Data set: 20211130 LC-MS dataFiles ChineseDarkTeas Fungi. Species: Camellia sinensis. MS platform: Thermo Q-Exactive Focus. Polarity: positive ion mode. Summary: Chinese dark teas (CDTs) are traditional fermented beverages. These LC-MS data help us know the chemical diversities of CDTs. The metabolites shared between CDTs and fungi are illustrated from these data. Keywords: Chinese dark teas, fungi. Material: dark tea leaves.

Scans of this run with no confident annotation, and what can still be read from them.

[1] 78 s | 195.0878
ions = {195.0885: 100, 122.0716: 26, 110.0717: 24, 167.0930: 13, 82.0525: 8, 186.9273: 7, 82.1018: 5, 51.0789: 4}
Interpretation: [M+H]+ of C8H10N4O2; a weak lead is Cyclo(-Gly-His), O=C1CNC(=O)C(Cc2cnc[nH]2)N1 or something close to it. (p = 0.60).
Structure candidates for C8H10N4O2 [M+H]+, most likely first: Cyclo(-Gly-His), O=C1CNC(=O)C(Cc2cnc[nH]2)N1 (0.60) | not listed (0.40)
Peak formulas, by exact mass: 110.0717 C5H8N3+ loss of C3H3NO2 | 122.0716 C6H8N3+ loss of C2H3NO2 | 167.0930 C7H11N4O+ loss of CO | 195.0885 C8H11N4O2+ (precursor)

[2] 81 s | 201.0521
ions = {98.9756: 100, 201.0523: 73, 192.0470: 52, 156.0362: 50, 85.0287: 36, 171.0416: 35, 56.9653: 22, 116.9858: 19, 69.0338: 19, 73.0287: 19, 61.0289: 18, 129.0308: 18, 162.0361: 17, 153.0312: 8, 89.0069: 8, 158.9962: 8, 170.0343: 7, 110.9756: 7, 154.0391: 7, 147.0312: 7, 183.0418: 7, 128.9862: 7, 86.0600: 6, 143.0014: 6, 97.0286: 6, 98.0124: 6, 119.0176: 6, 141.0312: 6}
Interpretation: Likely calcium adduct ion: CaC4H14N2O3Na+. (p = 0.50)

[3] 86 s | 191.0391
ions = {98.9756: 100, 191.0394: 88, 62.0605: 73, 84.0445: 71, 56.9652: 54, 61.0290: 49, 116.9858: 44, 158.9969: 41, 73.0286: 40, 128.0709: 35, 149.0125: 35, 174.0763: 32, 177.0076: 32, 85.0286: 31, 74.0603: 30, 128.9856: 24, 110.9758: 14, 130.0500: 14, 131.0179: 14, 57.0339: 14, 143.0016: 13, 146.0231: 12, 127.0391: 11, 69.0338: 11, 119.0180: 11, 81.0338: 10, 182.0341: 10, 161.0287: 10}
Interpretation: Reads as inorganic or metal-containing ion. A better scan would help confirm this. (p = 0.78)
